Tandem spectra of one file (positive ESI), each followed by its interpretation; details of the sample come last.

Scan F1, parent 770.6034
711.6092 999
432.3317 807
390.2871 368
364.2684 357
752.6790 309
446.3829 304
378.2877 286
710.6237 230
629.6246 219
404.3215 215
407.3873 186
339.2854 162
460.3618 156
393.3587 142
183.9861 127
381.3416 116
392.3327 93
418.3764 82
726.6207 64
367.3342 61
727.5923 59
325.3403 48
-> Ion formula probably C44H85NO7P+. Retention 62.0 min.

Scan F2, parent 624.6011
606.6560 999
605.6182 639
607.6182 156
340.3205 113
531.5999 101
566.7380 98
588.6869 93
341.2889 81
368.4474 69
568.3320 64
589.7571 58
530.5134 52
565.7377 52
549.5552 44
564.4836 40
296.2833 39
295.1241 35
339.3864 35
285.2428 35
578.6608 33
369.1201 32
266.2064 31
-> Likely siloxane background ion. A better scan would help confirm this. Estimated probability 0.93. Retention 61.7 min.

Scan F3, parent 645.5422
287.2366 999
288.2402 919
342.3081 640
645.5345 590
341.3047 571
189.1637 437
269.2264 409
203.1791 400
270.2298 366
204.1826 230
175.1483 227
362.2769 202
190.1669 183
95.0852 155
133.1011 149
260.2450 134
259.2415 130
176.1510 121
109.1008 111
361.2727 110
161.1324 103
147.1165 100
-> Fragments with one fitting formula: 161.1324 C12H17+, 147.1165 C11H15+, 133.1011 C10H13+, 109.1008 C8H13+, 95.0852 C7H11+. Retention 61.8 min.

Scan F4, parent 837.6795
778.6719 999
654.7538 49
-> Likely the lipid SM 42:1;O2 (C47H95N2O6P, [M+Na]+). A better scan would help confirm this. Estimated probability 0.78. Retention 61.6 min.

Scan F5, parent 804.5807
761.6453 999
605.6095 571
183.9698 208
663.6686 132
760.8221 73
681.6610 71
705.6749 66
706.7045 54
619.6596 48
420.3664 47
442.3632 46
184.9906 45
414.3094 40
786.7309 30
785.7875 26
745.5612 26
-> Ion formula probably C45H84NNaO7P+. A better scan would help confirm this. Some main peaks are unassigned, so the spectrum may be mixed. Retention 62.1 min.

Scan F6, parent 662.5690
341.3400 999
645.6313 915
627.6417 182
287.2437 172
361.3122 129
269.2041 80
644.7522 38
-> Ion formula probably C41H76NO5+. A better scan would help confirm this. Retention 61.7 min.

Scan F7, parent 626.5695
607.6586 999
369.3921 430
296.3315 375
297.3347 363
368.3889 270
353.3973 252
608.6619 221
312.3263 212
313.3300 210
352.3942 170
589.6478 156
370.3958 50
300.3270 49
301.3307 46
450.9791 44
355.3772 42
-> Ion formula probably C38H76NO5+. A better scan would help confirm this. Retention 62.4 min.

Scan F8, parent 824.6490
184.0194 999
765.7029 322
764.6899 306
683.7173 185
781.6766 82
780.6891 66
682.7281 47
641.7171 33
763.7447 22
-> Ion formula probably C48H91NO7P+. A better scan would help confirm this. Some main peaks are unassigned, so the spectrum may be mixed. Retention 61.8 min.

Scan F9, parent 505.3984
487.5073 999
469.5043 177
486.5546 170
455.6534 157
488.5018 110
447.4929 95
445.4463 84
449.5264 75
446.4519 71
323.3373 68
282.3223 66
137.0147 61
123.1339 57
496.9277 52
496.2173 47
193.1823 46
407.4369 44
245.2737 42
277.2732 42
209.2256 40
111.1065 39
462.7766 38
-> Ion formula probably C30H53N2O4+. A better scan would help confirm this. Retention 62.4 min.

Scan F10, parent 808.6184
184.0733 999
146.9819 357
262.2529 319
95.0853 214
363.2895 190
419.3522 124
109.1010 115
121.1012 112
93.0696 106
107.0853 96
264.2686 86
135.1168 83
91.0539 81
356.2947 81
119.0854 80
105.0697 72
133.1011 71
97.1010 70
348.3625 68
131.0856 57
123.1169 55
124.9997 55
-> C47H87NO7P+; most likely C47H86NO7P as [M+H]+. No structure assigned. Estimated probability 0.81. Retention 61.8 min.
Peak assignments: 91.0539: C7H7+ | 93.0696: C7H9+ | 95.0853: C7H11+ | 97.1010: C7H13+ | 105.0697: C8H9+ | 107.0853: C8H11+ | 109.1010: C8H13+ | 119.0854: C9H11+ | 121.1012: C9H13+ | 123.1169: C9H15+ | 124.9997: C2H6O4P+ | 131.0856: C10H11+ | 133.1011: C10H13+ | 135.1168: C10H15+ | 184.0733: C5H15NO4P+ | 262.2529: C18H32N+ | 264.2686: C18H34N+ | 348.3625: C24H46N+ | 356.2947: C24H38NO+ | 363.2895: C23H39O3+ | 419.3522: C27H47O3+

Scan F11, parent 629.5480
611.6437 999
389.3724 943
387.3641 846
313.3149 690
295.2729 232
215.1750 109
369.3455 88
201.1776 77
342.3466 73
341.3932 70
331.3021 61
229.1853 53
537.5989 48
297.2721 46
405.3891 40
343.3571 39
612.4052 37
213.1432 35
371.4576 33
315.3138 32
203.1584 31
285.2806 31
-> Ion formula probably C41H73O4+. A better scan would help confirm this. Some main peaks are unassigned, so the spectrum may be mixed. Retention 61.9 min.

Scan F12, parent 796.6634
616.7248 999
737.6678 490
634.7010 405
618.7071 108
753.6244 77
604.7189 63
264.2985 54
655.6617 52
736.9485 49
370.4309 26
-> Composition C47H90NO8+; not identified further. A better scan would help confirm this. Retention 61.6 min.

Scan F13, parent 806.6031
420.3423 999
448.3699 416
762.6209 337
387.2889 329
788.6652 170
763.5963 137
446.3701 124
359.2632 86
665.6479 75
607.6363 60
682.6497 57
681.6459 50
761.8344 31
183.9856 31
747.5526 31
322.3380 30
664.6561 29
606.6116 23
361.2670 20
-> Ion formula probably C47H85NO7P+. A better scan would help confirm this. Retention 62.1 min.

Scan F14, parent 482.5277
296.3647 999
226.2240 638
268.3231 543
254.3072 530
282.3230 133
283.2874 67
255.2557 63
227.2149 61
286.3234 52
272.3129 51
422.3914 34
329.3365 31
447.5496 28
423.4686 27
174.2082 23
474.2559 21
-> Composition C32H68NO+; not identified further. A better scan would help confirm this. Some main peaks are unassigned, so the spectrum may be mixed. Retention 61.9 min.

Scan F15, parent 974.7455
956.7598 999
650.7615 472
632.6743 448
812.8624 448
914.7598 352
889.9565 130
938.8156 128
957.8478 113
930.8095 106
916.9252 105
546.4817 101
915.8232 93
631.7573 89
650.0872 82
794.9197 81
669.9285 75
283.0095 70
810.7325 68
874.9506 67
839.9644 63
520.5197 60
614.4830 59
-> Ion formula probably C54H104NO13+. A better scan would help confirm this. Retention 62.5 min.

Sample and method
Organism or sample type: Homo sapiens
Mass spectrometer: LTQ Orbitrap Velos
Study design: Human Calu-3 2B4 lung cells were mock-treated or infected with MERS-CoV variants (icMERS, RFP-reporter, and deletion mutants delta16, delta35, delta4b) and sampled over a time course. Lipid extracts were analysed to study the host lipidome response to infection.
Run details: time: 0 hours; method: lipidomics, positive mode; material: Calu-3 2B4 cells; treatment: MERS-CoV delta4b mutant infection
Title: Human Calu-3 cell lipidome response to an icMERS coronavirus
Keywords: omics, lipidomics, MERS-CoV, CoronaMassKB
